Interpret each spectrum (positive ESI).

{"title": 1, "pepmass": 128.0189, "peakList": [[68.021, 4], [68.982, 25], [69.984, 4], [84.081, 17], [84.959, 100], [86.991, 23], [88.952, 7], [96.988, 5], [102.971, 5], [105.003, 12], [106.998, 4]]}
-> Likely inorganic or metal-containing ion. Confidence 0.80. Eluted at 12 s.

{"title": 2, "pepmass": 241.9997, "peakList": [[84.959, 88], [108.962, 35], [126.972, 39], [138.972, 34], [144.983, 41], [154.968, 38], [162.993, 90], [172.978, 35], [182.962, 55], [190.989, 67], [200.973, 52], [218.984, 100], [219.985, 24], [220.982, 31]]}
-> Likely inorganic or metal-containing ion. Confidence 0.80. Eluted at 12 s.

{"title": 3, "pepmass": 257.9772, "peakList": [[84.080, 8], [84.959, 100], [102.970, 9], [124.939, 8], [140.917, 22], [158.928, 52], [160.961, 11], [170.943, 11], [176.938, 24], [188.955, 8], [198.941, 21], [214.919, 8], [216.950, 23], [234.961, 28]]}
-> Likely inorganic or metal-containing ion. Confidence 0.80. Eluted at 13 s.

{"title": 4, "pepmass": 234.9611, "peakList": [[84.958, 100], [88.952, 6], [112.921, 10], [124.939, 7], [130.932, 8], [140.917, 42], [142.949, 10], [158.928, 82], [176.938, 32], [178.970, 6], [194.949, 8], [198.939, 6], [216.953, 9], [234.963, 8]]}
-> Likely inorganic or metal-containing ion. Confidence 0.80. Eluted at 13 s.

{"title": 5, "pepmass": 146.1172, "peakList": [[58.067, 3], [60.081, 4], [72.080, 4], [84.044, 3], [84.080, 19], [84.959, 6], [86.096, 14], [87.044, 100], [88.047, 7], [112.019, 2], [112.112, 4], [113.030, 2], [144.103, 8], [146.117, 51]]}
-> [M]+ of C7H16NO2; best candidate, uncertain: Acetylcholine, CC(=O)OCC[N+](C)(C)C. Confidence 0.57. Eluted at 14 s.
Ranked candidates for C7H16NO2 [M]+: Acetylcholine, CC(=O)OCC[N+](C)(C)C 57%; Deoxycarnitine, C[N+](C)(C)CCCC(=O)O 9%; not listed 34%

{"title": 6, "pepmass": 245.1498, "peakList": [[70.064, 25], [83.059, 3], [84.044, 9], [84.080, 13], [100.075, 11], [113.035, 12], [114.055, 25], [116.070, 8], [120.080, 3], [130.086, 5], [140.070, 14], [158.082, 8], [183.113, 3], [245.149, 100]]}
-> Ion C11H21N2O4+, likely [M]+ of C11H21N2O4; structure open. Likely class: Carboxylic acids and derivatives. Confidence 0.88. Eluted at 19 s.
Ranked candidates for C11H21N2O4 [M]+: C[N+](C)(C)C(CO)C(=O)N1CCCC1C(=O)O (in silico) 18%; not listed 82%

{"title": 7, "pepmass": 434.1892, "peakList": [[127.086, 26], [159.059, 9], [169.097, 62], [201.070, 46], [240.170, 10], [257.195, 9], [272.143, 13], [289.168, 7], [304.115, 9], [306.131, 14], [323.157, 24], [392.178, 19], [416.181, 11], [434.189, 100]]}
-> Ion C17H32N5O4S2+, likely [M+H]+ of C17H31N5O4S2; structure open. Likely class: Carboxylic acids and derivatives. Confidence 0.85. Eluted at 23 s.

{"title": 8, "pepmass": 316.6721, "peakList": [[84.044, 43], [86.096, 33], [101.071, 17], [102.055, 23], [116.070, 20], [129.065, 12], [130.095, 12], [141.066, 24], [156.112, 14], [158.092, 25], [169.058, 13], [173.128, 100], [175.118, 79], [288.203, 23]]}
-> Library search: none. Formula: undetermined. Low-mass fragments fit 102.055 C4H8NO2+, 86.096 C5H12N+, 84.044 C4H6NO+. Often a marker: 86.096 (leucine or isoleucine immonium), 84.044 (glutamate or glutamine fragment); isomers are possible. Eluted at 29 s.

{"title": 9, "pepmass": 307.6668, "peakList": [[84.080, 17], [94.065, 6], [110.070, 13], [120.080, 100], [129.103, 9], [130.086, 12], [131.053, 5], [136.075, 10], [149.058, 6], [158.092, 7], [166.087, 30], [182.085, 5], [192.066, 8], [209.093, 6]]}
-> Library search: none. Formula: undetermined. Low-mass fragments fit 94.065 C6H8N+, 84.080 C5H10N+. Often a marker: 84.080 (lysine or pipecolate immonium); isomers are possible. Eluted at 29 s.

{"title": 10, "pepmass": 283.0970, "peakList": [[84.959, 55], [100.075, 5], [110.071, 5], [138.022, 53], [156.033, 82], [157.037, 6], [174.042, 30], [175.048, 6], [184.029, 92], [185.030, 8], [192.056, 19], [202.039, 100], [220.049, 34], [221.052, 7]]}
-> Reads as calcium adduct ion (CaC11H19N2O4+). Confidence 0.78. Eluted at 32 s.

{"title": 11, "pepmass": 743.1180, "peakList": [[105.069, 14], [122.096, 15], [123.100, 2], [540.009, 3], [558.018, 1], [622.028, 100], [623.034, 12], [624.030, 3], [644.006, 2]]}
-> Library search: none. Formula: undetermined. Low-mass fragments fit 122.096 C8H12N+, 105.069 C8H9+. Eluted at 39 s.

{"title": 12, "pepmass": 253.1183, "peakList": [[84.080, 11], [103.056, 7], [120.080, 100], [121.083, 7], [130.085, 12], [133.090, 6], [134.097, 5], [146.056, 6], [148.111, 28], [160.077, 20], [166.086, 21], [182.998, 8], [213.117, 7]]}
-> [M+H]+ of C12H16N2O4; a weak lead is Ser-phe, NC(CO)C(=O)NC(Cc1ccccc1)C(=O)O or something close to it. Confidence 0.65. Eluted at 46 s.
Ranked candidates for C12H16N2O4 [M+H]+: Ser-phe, NC(CO)C(=O)NC(Cc1ccccc1)C(=O)O 38%; H-Phe-Ser-OH, NC(Cc1ccccc1)C(=O)NC(CO)C(=O)O 3%; not listed 59%

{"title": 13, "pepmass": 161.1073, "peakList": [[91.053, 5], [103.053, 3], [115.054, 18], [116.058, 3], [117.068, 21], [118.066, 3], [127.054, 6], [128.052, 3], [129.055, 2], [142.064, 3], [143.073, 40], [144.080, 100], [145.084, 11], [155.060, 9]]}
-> [M+H]+ of C10H12N2, probably Tryptamine, NCCc1c[nH]c2ccccc12. Confidence 0.83. Eluted at 68 s.
Ranked candidates for C10H12N2 [M+H]+: Tryptamine, NCCc1c[nH]c2ccccc12 83%; not listed 17%

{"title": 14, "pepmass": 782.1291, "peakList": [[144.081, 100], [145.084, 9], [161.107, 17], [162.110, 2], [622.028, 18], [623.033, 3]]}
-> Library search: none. Formula: undetermined. Low-mass fragments fit 161.107 C10H13N2+, 144.081 C10H10N+. Eluted at 68 s.

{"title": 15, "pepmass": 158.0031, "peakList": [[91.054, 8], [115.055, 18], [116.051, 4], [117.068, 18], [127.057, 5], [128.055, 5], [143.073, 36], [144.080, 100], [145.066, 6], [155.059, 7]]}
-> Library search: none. Formula: undetermined. Eluted at 74 s.

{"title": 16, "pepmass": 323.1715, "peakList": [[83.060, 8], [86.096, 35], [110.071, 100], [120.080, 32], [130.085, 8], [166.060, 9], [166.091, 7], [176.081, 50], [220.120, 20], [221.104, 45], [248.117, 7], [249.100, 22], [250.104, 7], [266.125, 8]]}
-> Best ion formula, uncertain: C15H23N4O4+. A better scan would help confirm this. Confidence 0.73. Eluted at 139 s.

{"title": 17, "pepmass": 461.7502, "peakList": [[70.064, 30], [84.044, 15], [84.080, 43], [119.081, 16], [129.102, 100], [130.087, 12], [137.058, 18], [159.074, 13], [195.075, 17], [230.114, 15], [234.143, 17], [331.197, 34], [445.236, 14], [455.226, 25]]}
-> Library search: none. Formula: undetermined. Low-mass fragments fit 129.102 C6H13N2O+, 119.081 C4H11N2O2+, 84.080 C5H10N+. Often a marker: 84.080 (lysine or pipecolate immonium); isomers are possible. Eluted at 144 s.

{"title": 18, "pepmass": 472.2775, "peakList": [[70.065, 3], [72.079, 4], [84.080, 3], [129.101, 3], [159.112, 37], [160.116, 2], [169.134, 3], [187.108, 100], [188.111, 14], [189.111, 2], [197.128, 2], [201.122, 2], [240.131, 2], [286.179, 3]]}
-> Best ion formula, uncertain: C21H38N5O7+. Confidence 0.53. Eluted at 145 s.

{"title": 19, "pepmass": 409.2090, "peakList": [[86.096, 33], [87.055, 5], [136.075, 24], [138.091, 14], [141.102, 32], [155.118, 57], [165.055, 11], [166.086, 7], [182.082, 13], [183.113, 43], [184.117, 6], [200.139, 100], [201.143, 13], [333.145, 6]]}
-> [M+H]+ of C19H28N4O6; a weak lead is Asn-Leu-Tyr, CC(C)CC(NC(=O)C(N)CC(N)=O)C(=O)NC(Cc1ccc(O)cc1)C(=O)O or something close to it. Confidence 0.52. Eluted at 148 s.
Ranked candidates for C19H28N4O6 [M+H]+: Asn-Leu-Tyr, CC(C)CC(NC(=O)C(N)CC(N)=O)C(=O)NC(Cc1ccc(O)cc1)C(=O)O 42%; Asn-Ile-Tyr, CCC(C)C(NC(=O)C(N)CC(N)=O)C(=O)NC(Cc1ccc(O)cc1)C(=O)O 10%; not listed 48%

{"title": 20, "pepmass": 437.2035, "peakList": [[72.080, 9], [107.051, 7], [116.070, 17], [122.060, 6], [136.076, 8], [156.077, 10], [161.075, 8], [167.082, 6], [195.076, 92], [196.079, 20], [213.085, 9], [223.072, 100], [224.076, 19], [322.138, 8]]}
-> Best ion formula, uncertain: C20H29N4O7+. Eluted at 149 s.

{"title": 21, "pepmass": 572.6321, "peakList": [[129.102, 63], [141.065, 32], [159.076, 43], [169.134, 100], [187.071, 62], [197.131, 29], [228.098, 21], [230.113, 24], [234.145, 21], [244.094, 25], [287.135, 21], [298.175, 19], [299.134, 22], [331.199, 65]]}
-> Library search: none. Formula: undetermined. Low-mass fragments fit 159.076 C6H11N2O3+, 141.065 C6H9N2O2+, 129.102 C6H13N2O+. Eluted at 151 s.

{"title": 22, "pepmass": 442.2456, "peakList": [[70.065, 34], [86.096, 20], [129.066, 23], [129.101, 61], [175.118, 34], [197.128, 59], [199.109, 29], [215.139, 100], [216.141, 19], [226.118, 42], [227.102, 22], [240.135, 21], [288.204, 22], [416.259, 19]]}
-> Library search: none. Formula: undetermined. Low-mass fragments fit 129.066 C5H9N2O2+, 86.096 C5H12N+, 70.065 C4H8N+. Often a marker: 86.096 (leucine or isoleucine immonium), 70.065 (proline immonium); isomers are possible. Eluted at 153 s.

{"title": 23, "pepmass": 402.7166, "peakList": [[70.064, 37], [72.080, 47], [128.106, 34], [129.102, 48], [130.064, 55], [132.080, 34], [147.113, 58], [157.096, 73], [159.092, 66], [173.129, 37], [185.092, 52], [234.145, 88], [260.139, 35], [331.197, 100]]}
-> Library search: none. Formula: undetermined. Low-mass fragments fit 159.092 C10H11N2+, 147.113 C6H15N2O2+, 130.064 C9H8N+. Often a marker: 159.092 (tryptophan immonium), 130.064 (indole methylene); isomers are possible. Eluted at 156 s.

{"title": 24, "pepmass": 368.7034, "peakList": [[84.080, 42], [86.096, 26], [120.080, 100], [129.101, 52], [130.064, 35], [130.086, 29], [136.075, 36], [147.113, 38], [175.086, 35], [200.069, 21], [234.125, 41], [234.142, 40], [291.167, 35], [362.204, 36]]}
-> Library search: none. Formula: undetermined. Low-mass fragments fit 147.113 C6H15N2O2+, 120.080 C8H10N+, 84.080 C5H10N+. Often a marker: 120.080 (phenylalanine immonium), 84.080 (lysine or pipecolate immonium); isomers are possible. Eluted at 156 s.

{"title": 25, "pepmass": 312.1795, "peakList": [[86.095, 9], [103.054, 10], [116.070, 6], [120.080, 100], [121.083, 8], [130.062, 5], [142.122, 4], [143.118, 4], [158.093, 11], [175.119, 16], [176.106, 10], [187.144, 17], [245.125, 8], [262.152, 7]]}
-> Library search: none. Ranked ion formulas (unconfirmed): C16H26NO5+ (score 0.14, explains 60%). Low-mass fragments fit 120.080 C8H10N+, 116.070 C5H10NO2+, 103.054 C8H7+. Often a marker: 120.080 (phenylalanine immonium); isomers are possible. Eluted at 157 s.

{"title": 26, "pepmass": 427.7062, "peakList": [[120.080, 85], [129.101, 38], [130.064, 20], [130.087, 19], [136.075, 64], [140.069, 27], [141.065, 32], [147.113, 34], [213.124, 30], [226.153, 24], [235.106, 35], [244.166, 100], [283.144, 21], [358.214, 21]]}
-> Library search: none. Formula: undetermined. Low-mass fragments fit 147.113 C6H15N2O2+, 136.075 C8H10NO+, 120.080 C8H10N+. Often a marker: 136.075 (tyrosine immonium), 120.080 (phenylalanine immonium); isomers are possible. Eluted at 158 s.

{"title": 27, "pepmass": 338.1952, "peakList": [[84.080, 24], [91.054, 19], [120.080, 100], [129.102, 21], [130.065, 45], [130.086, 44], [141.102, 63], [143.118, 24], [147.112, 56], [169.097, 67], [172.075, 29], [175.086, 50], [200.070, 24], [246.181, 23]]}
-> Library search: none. Formula: undetermined. Low-mass fragments fit 147.112 C6H15N2O2+, 141.102 C7H13N2O+, 120.080 C8H10N+. Often a marker: 120.080 (phenylalanine immonium); isomers are possible. Eluted at 161 s.

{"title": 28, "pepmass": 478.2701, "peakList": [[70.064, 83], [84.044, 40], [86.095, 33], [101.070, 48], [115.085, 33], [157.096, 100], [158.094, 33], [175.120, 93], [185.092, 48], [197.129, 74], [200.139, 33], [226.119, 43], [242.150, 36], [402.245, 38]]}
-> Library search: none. Formula: undetermined. Low-mass fragments fit 101.070 C4H9N2O+. Eluted at 164 s.

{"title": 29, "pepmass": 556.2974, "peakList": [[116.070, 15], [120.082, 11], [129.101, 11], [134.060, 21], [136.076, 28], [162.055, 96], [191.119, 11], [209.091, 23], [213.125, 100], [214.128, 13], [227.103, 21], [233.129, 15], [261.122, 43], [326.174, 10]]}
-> Ion C25H42N5O9+, likely [M+H]+ of C25H41N5O9; structure open. A better scan would help confirm this. Confidence 0.91. Eluted at 165 s.
Ranked candidates for C25H41N5O9 [M+H]+: CC(=O)NC(C(=O)NC(C(=O)NC(C(=O)N1CCCC1C(=O)N1CCCC1C(=O)O)C(C)C)C(C)O)C(C)O (in silico) 19%; not listed 81%

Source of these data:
Sample origin: Acinonyx jubatus
MS platform: maXis
Preparation in this study: Dried stool extracted with 50% methanol, homogenized, centrifuged; UHPLC Kinetex C18 with water/acetonitrile 0.1% formic acid gradient; maXis Q-TOF, positive ESI, data-dependent MS/MS.
Material: feces
Health: healthy
Title: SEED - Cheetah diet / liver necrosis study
Tags: cheetah, liver, diet, food, fecal
